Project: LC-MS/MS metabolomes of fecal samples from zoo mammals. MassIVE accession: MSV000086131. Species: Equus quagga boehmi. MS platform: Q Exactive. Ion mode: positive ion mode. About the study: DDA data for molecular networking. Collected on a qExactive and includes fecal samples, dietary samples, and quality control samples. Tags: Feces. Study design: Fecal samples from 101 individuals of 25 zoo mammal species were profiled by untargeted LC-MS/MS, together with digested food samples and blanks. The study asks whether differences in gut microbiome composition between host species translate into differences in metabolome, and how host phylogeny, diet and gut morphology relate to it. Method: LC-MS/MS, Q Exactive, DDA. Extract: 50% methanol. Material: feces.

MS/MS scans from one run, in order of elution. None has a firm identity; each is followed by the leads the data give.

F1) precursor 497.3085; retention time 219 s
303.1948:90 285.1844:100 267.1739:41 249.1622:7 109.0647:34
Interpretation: C27H45O8+; most likely C27H44O8 as [M+H]+. No structure assigned.
Fragment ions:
  m/z 109.0647 C7H9O+
  m/z 267.1739 C19H23O+
  m/z 303.1948 C19H27O3+ (loss of C8H18O5)

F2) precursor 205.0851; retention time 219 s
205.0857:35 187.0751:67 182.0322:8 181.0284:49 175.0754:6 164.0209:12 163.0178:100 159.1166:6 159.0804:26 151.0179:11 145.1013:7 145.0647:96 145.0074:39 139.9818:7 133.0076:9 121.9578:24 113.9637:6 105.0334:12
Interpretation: C12H13O3+; most likely C12H12O3 as [M+H]+. No structure assigned.

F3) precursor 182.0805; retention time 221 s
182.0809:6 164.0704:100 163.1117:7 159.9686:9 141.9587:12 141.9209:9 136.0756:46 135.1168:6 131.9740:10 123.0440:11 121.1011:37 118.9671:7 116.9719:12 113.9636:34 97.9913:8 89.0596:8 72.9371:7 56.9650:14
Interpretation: Ion formula probably C9H12NO3+.
Fragment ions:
  m/z 89.0596 C4H9O2+ (loss of C5H3NO)
  m/z 123.0440 C7H7O2+ (loss of C2H5NO)
  m/z 136.0756 C8H10NO+ (loss of CH2O2)
  m/z 164.0704 C9H10NO2+ (loss of H2O)
  m/z 182.0809 C9H12NO3+ (precursor)

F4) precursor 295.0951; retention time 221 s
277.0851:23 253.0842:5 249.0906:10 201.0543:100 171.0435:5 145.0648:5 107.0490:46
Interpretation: C18H15O4+; most likely C18H14O4 as [M+H]+. No structure assigned.
Fragment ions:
  m/z 107.0490 C7H7O+ (loss of C11H8O3)
  m/z 145.0648 C10H9O+ (loss of C8H6O3)
  m/z 171.0435 C11H7O2+ (loss of C7H8O2)
  m/z 201.0543 C12H9O3+ (loss of C6H6O)
  m/z 249.0906 C17H13O2+ (loss of CH2O2)
  m/z 277.0851 C18H13O3+ (loss of H2O)

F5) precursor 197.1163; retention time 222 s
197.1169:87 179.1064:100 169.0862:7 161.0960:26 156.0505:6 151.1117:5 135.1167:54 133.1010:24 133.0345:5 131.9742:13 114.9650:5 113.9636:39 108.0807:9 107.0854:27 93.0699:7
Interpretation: [M+H]+ of C11H16O3, probably Loliolide, CC1(C)CC(O)CC2(C)OC(=O)C=C12.
Fragment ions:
  m/z 93.0699 C7H9+ (loss of C4H8O3)
  m/z 107.0854 C8H11+ (loss of C3H6O3)
  m/z 133.1010 C10H13+ (loss of CH2O2 + H2O)
  m/z 135.1167 C10H15+ (loss of CH2O3)
  m/z 151.1117 C10H15O+ (loss of CH2O2)
  m/z 161.0960 C11H13O+ (loss of 2 H2O)
  m/z 169.0862 C9H13O3+ (loss of C2H4)
  m/z 179.1064 C11H15O2+ (loss of H2O)
  m/z 197.1169 C11H17O3+ (precursor)
Chance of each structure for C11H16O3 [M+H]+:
  Loliolide, CC1(C)CC(O)CC2(C)OC(=O)C=C12 82%
  none of these 18%

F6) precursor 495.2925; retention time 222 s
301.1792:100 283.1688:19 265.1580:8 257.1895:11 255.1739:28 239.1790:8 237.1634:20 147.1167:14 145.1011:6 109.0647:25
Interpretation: C27H43O8+; most likely C27H42O8 as [M+H]+. No structure assigned.
Fragment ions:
  m/z 109.0647 C7H9O+
  m/z 145.1011 C11H13+
  m/z 147.1167 C11H15+
  m/z 237.1634 C18H21+
  m/z 239.1790 C18H23+
  m/z 255.1739 C18H23O+
  m/z 257.1895 C18H25O+
  m/z 265.1580 C19H21O+
  m/z 301.1792 C19H25O3+ (loss of C8H18O5)

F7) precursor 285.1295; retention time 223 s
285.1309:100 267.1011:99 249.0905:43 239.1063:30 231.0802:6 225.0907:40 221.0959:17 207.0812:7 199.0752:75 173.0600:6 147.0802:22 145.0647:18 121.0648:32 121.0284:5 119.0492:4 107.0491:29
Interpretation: Probably not a sample metabolite as such: calcium adduct ion, CaC12H25N2OS+.

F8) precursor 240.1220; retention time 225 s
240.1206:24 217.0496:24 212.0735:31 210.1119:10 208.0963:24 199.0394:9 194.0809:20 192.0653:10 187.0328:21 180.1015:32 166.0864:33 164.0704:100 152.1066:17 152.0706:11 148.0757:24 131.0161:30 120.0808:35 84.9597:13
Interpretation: C12H18NO4+; most likely C12H17NO4 as [M+H]+. No structure assigned.
Fragment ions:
  m/z 120.0808 C8H10N+ (loss of C4H8O4)
  m/z 148.0757 C9H10NO+ (loss of C3H8O3)
  m/z 152.0706 C8H10NO2+ (loss of C4H8O2)
  m/z 152.1066 C9H14NO+ (loss of C3H4O3)
  m/z 164.0704 C9H10NO2+ (loss of C3H8O2)
  m/z 166.0864 C9H12NO2+ (loss of C3H6O2)
  m/z 180.1015 C10H14NO2+ (loss of C2H4O2)
  m/z 192.0653 C10H10NO3+ (loss of C2H8O)
  m/z 194.0809 C10H12NO3+ (loss of C2H6O)
  m/z 208.0963 C11H14NO3+ (loss of CH4O)
  m/z 210.1119 C11H16NO3+ (loss of CH2O)
  m/z 240.1206 C12H18NO4+ (precursor)

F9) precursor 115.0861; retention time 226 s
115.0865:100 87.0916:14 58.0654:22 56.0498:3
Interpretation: Tentatively 1,3-Dimethyl-2-imidazolidinone, CN1CCN(C)C1=O (C5H10N2O, [M+H]+).
Fragment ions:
  m/z 56.0498 C3H6N+ (loss of C2H5NO)
  m/z 58.0654 C3H8N+ (loss of C2H3NO)
  m/z 87.0916 C4H11N2+ (loss of CO)
  m/z 115.0865 C5H11N2O+ (precursor)
Chance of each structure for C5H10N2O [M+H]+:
  1,3-Dimethyl-2-imidazolidinone, CN1CCN(C)C1=O 68%
  1-methylpiperazin-2-one, CN1CCNCC1=O 7%
  none of these 25%

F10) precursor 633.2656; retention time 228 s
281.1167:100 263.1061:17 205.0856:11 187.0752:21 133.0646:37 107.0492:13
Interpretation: By mass alone: 107.0492 C7H7O+. Formula candidates: C35H38N4NaO6+, score 0.12. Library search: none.

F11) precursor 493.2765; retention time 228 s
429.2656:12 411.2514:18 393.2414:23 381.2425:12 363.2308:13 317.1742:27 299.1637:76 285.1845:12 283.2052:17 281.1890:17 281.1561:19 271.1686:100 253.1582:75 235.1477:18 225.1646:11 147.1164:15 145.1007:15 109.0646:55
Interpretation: C27H41O8+; most likely C27H40O8 as [M+H]+. No structure assigned.
Fragment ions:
  m/z 109.0646 C7H9O+
  m/z 145.1007 C11H13+
  m/z 147.1164 C11H15+
  m/z 225.1646 C17H21+
  m/z 235.1477 C18H19+
  m/z 253.1582 C18H21O+
  m/z 271.1686 C18H23O2+
  m/z 281.1890 C20H25O+
  m/z 283.2052 C20H27O+
  m/z 285.1845 C19H25O2+
  m/z 299.1637 C19H23O3+ (loss of C8H18O5)
  m/z 317.1742 C19H25O4+ (loss of C8H16O4)
  m/z 363.2308 C25H31O2+ (loss of C2H10O6)
  m/z 381.2425 C25H33O3+ (loss of C2H8O5)
  m/z 393.2414 C26H33O3+ (loss of CH8O5)
  m/z 411.2514 C26H35O4+ (loss of CH6O4)

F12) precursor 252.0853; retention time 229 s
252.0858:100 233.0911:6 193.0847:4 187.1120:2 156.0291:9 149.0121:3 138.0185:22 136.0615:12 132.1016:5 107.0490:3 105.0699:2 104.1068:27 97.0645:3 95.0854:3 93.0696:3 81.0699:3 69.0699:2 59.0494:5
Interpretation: Ion formula probably C12H14NO5+. This ion alone may not settle the call.

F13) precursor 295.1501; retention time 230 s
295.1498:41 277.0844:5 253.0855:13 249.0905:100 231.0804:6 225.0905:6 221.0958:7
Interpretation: Ion formula probably C14H24NaO5+. This scan alone may not settle the call. Much of the strong signal is not assigned to this ion.

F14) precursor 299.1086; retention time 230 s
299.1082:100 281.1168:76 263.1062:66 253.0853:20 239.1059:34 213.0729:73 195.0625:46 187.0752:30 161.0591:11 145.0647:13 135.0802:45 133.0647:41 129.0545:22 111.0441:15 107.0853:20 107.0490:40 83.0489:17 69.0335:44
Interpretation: C12H20NaO7+; most likely C12H20O7 as [M+Na]+. No structure assigned.
Fragment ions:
  m/z 69.0335 C4H5O+
  m/z 83.0489 C5H7O+
  m/z 107.0490 C7H7O+ (loss of C5H13NaO6)
  m/z 107.0853 C8H11+ (loss of C4H9NaO7)
  m/z 111.0441 C6H7O2+ (loss of C6H13NaO5)
  m/z 129.0545 C6H9O3+ (loss of C6H11NaO4)
  m/z 133.0647 C9H9O+ (loss of C3H11NaO6)
  m/z 135.0802 C9H11O+ (loss of C3H9NaO6)
  m/z 145.0647 C10H9O+ (loss of C2H11NaO6)
  m/z 161.0591 C10H9O2+ (loss of C2H11NaO5)
  m/z 195.0625 C8H12NaO4+ (loss of C4H8O3)
  m/z 213.0729 C8H14NaO5+ (loss of C4H6O2)
  m/z 299.1082 C12H20NaO7+ (precursor)
Chance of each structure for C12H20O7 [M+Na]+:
  3R-[3R-(3R-Hydroxybutyryloxy)-butyryloxy)buteric acid, CC(O)CC(=O)OC(C)CC(=O)OC(C)CC(=O)O 44%
  2-[3-(4-hydroxybutanoyloxy)butanoyloxy]butanoic acid, CCC(OC(=O)CC(C)OC(=O)CCCO)C(=O)O 4%
  none of these 52%

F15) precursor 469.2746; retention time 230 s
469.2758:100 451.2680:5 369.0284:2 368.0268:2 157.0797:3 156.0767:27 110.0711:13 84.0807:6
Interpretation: Ion formula probably C21H37N6O6+. The call may need more than this one scan.
Fragment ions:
  m/z 84.0807 C5H10N+
  m/z 110.0711 C5H8N3+
  m/z 156.0767 C6H10N3O2+
  m/z 469.2758 C21H37N6O6+ (precursor)
Chance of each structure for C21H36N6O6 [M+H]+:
  CC(NC(=O)C1CCCN1)C(=O)NCC(=O)N1CCCC1C(=O)NC(CCCCN)C(=O)O (in silico) 12%
  none of these 88%

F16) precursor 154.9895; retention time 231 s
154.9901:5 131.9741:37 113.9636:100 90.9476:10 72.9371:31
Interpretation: Reads as inorganic or metal-containing ion.

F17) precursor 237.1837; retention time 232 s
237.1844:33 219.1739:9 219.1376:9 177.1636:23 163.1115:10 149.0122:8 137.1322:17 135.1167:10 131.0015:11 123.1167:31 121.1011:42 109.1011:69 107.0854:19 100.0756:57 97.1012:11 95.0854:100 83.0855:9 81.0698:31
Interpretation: C15H25O2+; most likely C15H24O2 as [M+H]+. No structure assigned.
Fragment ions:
  m/z 81.0698 C6H9+ (loss of C9H16O2)
  m/z 83.0855 C6H11+ (loss of C9H14O2)
  m/z 95.0854 C7H11+ (loss of C8H14O2)
  m/z 97.1012 C7H13+ (loss of C8H12O2)
  m/z 107.0854 C8H11+ (loss of C7H14O2)
  m/z 109.1011 C8H13+ (loss of C7H12O2)
  m/z 121.1011 C9H13+ (loss of C6H12O2)
  m/z 123.1167 C9H15+ (loss of C6H10O2)
  m/z 135.1167 C10H15+ (loss of C5H10O2)
  m/z 137.1322 C10H17+ (loss of C5H8O2)
  m/z 163.1115 C11H15O+ (loss of C4H10O)
  m/z 177.1636 C13H21+ (loss of C2H4O2)
  m/z 219.1739 C15H23O+ (loss of H2O)
  m/z 237.1844 C15H25O2+ (precursor)

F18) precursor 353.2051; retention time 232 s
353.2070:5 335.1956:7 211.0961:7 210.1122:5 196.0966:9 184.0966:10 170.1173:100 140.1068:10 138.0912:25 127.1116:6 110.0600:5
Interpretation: Ion formula probably C18H29N2O5+. This scan alone may not settle the call.
Fragment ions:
  m/z 110.0600 C6H8NO+
  m/z 127.1116 C8H15O+
  m/z 138.0912 C8H12NO+
  m/z 140.1068 C8H14NO+
  m/z 170.1173 C9H16NO2+ (loss of C9H13NO3)
  m/z 184.0966 C9H14NO3+ (loss of C9H15NO2)
  m/z 196.0966 C10H14NO3+ (loss of C8H15NO2)
  m/z 210.1122 C11H16NO3+ (loss of C7H13NO2)
  m/z 211.0961 C11H15O4+ (loss of C7H14N2O)
  m/z 335.1956 C18H27N2O4+ (loss of H2O)
  m/z 353.2070 C18H29N2O5+ (precursor)

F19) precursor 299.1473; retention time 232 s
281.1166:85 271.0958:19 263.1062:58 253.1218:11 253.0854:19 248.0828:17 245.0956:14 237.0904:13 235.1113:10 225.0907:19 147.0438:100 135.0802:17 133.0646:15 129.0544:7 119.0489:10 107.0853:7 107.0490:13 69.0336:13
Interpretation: Composition C15H23O6+; not identified further. This scan alone may not settle the call. Much of the strong signal is not assigned to this ion.

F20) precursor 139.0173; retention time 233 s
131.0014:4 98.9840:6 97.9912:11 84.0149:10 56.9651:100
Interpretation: Probably not a sample metabolite as such: calcium adduct ion, CaC4H7N2O+.

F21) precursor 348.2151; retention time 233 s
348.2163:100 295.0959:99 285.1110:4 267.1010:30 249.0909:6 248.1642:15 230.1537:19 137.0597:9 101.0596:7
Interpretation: Ion formula probably C20H30NO4+. This scan alone may not settle the call.

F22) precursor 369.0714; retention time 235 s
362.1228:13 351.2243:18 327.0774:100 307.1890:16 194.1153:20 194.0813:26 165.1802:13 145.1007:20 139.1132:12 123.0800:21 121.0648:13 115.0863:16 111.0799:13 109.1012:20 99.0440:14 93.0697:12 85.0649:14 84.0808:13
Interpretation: By mass alone: 145.1007 C11H13+, 123.0800 C8H11O+, 121.0648 C8H9O+, 115.0863 C5H11N2O+, 109.1012 C8H13+, 99.0440 C5H7O2+, 93.0697 C7H9+, 85.0649 C5H9O+, 84.0808 C5H10N+. No formula scored well. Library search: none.

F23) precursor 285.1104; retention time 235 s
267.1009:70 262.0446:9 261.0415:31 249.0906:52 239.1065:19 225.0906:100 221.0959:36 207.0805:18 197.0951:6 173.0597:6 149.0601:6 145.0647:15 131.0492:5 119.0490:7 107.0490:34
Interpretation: C17H17O4+; most likely C17H16O4 as [M+H]+. No structure assigned.
Fragment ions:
  m/z 107.0490 C7H7O+ (loss of C10H10O3)
  m/z 119.0490 C8H7O+ (loss of C9H10O3)
  m/z 131.0492 C9H7O+ (loss of C8H10O3)
  m/z 145.0647 C10H9O+ (loss of C7H8O3)
  m/z 149.0601 C9H9O2+ (loss of C8H8O2)
  m/z 173.0597 C11H9O2+ (loss of C6H8O2)
  m/z 197.0951 C14H13O+ (loss of C3H4O3)
  m/z 207.0805 C15H11O+ (loss of C2H6O3)
  m/z 221.0959 C16H13O+ (loss of CH2O2 + H2O)
  m/z 225.0906 C15H13O2+ (loss of C2H4O2)
  m/z 239.1065 C16H15O2+ (loss of CH2O2)
  m/z 249.0906 C17H13O2+ (loss of 2 H2O)
  m/z 267.1009 C17H15O3+ (loss of H2O)

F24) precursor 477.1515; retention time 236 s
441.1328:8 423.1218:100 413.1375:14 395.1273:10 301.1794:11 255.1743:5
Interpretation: C27H25O8+; most likely C27H24O8 as [M+H]+. No structure assigned.
Fragment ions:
  m/z 395.1273 C26H19O4+ (loss of CH6O4)
  m/z 413.1375 C26H21O5+ (loss of CH2O2 + H2O)
  m/z 423.1218 C27H19O5+ (loss of 3 H2O)
  m/z 441.1328 C27H21O6+ (loss of 2 H2O)

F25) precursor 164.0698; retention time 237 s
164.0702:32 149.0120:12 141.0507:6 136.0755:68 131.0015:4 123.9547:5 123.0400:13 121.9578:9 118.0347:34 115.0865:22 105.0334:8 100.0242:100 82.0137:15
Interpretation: Composition C9H10NO2+; not identified further. This scan alone may not settle the call. Much of the strong signal is not assigned to this ion.
